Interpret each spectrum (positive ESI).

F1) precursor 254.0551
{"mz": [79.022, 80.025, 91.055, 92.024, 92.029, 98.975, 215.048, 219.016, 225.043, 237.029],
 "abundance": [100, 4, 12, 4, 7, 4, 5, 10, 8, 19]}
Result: Precursor loses NH3 to 237.029. Small ions: 91.055 C7H7+.

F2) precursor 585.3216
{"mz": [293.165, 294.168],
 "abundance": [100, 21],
 "label": ["C19H21N2O+", ""]}
Result: Ion formula probably C38H41N4O2+. Likely class: Strychnos alkaloids. Confidence 0.83.

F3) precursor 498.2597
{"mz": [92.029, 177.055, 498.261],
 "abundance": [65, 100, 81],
 "label": ["", "C10H9O3+", "C27H36N3O6+ (precursor)"]}
Result: [M+H]+ of C27H35N3O6: Di-feruloyl-spermidine, COc1cc(C=CC(=O)NCCCCNCCCNC(=O)C=Cc2ccc(O)c(OC)c2)ccc1O, or an isomer much like it. Likely class: Phenols. A better scan would help confirm this. Confidence 0.91.
Chance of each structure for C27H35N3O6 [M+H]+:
  Di-feruloyl-spermidine, COc1cc(C=CC(=O)NCCCCNCCCNC(=O)C=Cc2ccc(O)c(OC)c2)ccc1O, p=38%
  COc1cc(C=CC(=O)NCCCN(CCCCN)C(=O)C=Cc2ccc(O)c(OC)c2)ccc1O, p=13%
  COc1cc(C=CC(=O)NCCCCN(CCCN)C(=O)C=Cc2ccc(O)c(OC)c2)ccc1O, p=9%
  other, p=40%

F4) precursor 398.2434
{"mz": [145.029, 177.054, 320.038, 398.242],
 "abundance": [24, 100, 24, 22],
 "label": ["C9H5O2+", "C10H9O3+", "", "C23H32N3O3+ (precursor)"]}
Result: Ion formula probably C23H32N3O3+. Confidence 0.62.

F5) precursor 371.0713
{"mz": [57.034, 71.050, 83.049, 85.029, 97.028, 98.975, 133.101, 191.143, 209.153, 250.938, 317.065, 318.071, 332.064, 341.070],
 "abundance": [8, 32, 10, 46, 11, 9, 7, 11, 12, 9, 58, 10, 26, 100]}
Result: Small ions: 133.101 C10H13+, 97.028 C5H5O2+, 85.029 C4H5O2+, 83.049 C5H7O+, 71.050 C4H7O+, 57.034 C3H5O+.

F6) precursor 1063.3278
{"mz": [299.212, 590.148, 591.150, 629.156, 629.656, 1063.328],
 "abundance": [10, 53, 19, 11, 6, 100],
 "label": ["", "C24H30O17+•", "", "C23H33O20+", "", "C49H59O26+ (precursor)"]}
Result: Tentatively COc1cc(-c2oc3cc(OC4OC(C)C(O)C(O)C4O)cc(O)c3c(=O)c2OC2OC(COC3OC(C)C(O)C(O)C3O)C(OC(=O)C=Cc3ccc(O)cc3)C(O)C2OC2OC(C)C(O)C(O)C2O)ccc1O or a related isomer (C49H58O26, [M+H]+). Likely class: Flavonoids. A better scan would help confirm this. Confidence 0.52.
Chance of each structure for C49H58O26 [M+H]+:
  COc1cc(-c2oc3cc(OC4OC(C)C(O)C(O)C4O)cc(O)c3c(=O)c2OC2OC(COC3OC(C)C(O)C(O)C3O)C(OC(=O)C=Cc3ccc(O)cc3)C(O)C2OC2OC(C)C(O)C(O)C2O)ccc1O, p=12%
  COc1cc(-c2oc3c(OC4OC(C)C(O)C(O)C4O)ccc(O)c3c(=O)c2OC2OC(COC3OC(C)C(O)C(O)C3O)C(OC(=O)C=Cc3ccc(O)cc3)C(O)C2OC2OC(C)C(O)C(O)C2O)ccc1O, p=4%
  COc1cc(-c2oc3c(OC4OC(C)C(O)C(O)C4O)ccc(O)c3c(=O)c2OC2OC(COC3OC(C)C(O)C(O)C3O)C(O)C(OC(=O)C=Cc3ccc(O)cc3)C2OC2OC(C)C(O)C(O)C2O)ccc1O, p=3%
  other, p=81%

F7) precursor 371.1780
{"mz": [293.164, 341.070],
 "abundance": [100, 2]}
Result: Formula candidates: C21H27N2O2S+ (82% of fragment height).

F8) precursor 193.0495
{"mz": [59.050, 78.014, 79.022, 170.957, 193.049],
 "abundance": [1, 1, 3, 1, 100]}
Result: Ion formula probably C10H9O4+. May be an in-source fragment.

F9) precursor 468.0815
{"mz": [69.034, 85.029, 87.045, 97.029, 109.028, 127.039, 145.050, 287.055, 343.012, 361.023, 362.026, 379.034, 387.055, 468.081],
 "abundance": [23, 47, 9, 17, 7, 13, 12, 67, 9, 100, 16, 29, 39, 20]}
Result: Small ions: 145.050 C6H9O4+, 127.039 C6H7O3+, 109.028 C6H5O2+, 97.029 C5H5O2+, 87.045 C4H7O2+, 85.029 C4H5O2+.

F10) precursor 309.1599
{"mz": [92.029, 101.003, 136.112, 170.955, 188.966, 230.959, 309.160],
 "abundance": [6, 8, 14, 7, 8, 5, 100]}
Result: Ion formula C19H21N2O2+; adduct and structure open. A better scan would help confirm this.

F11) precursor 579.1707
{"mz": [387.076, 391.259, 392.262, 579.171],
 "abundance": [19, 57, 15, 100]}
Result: Ion formula C27H31O14+; adduct and structure open. A better scan would help confirm this.

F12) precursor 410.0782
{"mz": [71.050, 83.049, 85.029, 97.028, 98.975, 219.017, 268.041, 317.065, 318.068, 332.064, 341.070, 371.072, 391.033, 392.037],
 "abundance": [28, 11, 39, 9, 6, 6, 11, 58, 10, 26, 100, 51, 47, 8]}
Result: Small ions: 97.028 C5H5O2+, 85.029 C4H5O2+, 83.049 C5H7O+, 71.050 C4H7O+.

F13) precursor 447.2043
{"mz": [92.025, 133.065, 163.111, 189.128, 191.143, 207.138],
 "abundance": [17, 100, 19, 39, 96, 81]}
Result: Formula candidates: C21H35O8S+ (90% of fragment height).

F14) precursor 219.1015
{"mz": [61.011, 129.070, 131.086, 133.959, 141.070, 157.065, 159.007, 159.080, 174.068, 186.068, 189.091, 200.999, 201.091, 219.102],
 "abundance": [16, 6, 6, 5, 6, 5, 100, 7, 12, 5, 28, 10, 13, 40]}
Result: Ion formula probably C13H15O3+.

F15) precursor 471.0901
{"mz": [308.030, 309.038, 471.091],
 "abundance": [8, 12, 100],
 "label": ["C15H9NaO6+•", "C15H10NaO6+ loss of C6H10O5", "C21H20NaO11+ (precursor)"]}
Result: C21H20NaO11+; most likely C21H20O11 as [M+Na]+. No structure assigned. A better scan would help confirm this. Confidence 0.73.
Chance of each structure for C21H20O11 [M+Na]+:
  Cyanidin 3-Galactoside, [O-]c1cc(-c2[o+]c3cc(O)cc(O)c3cc2OC2OC(CO)C(O)C(O)C2O)ccc1O, p=37%
  kaempferol-7-O-hexoside, O=c1c(O)c(-c2ccc(O)cc2)oc2cc(OC3OC(CO)C(O)C(O)C3O)cc(O)c12, p=11%
  O=c1c(O)c(-c2ccccc2)oc2cc(OC3OC(CO)C(O)C(O)C3O)c(O)c(O)c12, p=7%
  O=c1cc(-c2ccc(O)c(O)c2)c2c(OC3OC(CO)C(O)C(O)C3O)cc(O)cc2o1, p=4%
  other, p=41%

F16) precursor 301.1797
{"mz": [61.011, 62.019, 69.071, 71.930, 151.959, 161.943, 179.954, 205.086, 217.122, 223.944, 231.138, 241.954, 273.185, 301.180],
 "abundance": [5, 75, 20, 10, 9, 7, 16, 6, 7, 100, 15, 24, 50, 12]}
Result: Ion formula C19H25O3+; adduct and structure open. A better scan would help confirm this. Some main peaks are unassigned, so the spectrum may be mixed.

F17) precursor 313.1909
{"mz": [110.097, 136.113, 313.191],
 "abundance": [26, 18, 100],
 "label": ["C7H12N+", "C9H14N+ loss of C10H11NO2", "C19H25N2O2+ (precursor)"]}
Result: Ion formula C19H25N2O2+; adduct and structure open. A better scan would help confirm this. Confidence 0.98.

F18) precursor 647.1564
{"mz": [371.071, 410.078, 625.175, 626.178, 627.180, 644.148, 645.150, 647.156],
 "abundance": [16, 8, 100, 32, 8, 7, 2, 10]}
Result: Ion formula C28H32NaO16+; adduct and structure open. A better scan would help confirm this. Some main peaks are unassigned, so the spectrum may be mixed.

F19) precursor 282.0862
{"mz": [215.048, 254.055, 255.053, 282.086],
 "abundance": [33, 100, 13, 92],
 "label": ["", "C9H14NNaO4P+ loss of C2H4", "", "C11H18NNaO4P+ (precursor)"]}
Result: Ion formula probably C11H18NNaO4P+. Confidence 0.79.

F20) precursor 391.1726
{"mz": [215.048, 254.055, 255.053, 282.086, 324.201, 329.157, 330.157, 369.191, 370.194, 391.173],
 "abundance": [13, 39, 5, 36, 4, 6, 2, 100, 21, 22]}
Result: Ion formula C19H28NaO7+; adduct and structure open. This ion alone may not settle the call. Some main peaks are unassigned, so the spectrum may be mixed.

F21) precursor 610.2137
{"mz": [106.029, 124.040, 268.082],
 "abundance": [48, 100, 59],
 "label": ["C6H4NO+", "C6H6NO2+", "C12H14NO6+"]}
Result: Ion formula probably C28H36NO14+. Confidence 0.50.

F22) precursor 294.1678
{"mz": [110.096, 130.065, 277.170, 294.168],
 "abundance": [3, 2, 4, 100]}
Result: Ion formula probably C19H21N2O+. The selected precursor is its M+1 isotope peak. Confidence 0.89.

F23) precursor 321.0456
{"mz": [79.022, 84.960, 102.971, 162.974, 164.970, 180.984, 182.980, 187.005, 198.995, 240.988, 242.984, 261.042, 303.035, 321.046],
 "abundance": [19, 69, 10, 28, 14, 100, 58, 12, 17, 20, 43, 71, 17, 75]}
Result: Reads as inorganic or metal-containing ion. Confidence 0.80.

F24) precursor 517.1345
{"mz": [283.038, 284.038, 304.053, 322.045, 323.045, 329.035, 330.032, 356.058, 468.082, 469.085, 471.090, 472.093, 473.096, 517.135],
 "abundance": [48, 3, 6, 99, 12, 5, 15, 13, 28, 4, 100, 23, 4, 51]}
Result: Ion formula C25H25O12+; adduct and structure open. A better scan would help confirm this.

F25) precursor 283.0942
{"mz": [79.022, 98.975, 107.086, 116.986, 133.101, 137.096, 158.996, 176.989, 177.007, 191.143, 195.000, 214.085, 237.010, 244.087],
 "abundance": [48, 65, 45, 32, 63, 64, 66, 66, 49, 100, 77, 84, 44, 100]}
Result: Small ions: 137.096 C9H13O+, 133.101 C10H13+, 107.086 C8H11+.

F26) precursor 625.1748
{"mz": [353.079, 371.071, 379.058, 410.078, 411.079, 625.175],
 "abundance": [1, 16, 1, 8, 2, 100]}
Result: Ion formula C28H33O16+; adduct and structure open. A better scan would help confirm this.

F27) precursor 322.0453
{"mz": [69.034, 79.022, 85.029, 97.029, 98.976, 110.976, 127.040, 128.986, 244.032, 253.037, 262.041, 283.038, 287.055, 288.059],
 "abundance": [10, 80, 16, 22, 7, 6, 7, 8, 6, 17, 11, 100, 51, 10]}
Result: Small ions: 97.029 C5H5O2+, 85.029 C4H5O2+.

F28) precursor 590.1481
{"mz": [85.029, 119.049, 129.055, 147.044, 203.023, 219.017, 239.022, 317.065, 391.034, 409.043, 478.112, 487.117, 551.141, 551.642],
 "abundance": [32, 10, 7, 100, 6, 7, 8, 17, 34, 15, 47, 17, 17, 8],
 "label": ["C4H5O2+", "C8H7O+", "C6H9O3+", "C9H7O2+", "", "", "", "C16H13O7+", "", "", "", "", "C25H27O14+ loss of H2NNa", ""]}
Result: Ion formula probably C25H29NNaO14+. Confidence 0.51.

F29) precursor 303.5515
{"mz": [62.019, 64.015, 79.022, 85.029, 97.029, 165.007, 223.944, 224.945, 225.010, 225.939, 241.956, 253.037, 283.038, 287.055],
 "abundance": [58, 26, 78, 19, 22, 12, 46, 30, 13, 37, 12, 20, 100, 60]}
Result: Small ions: 97.029 C5H5O2+, 85.029 C4H5O2+.
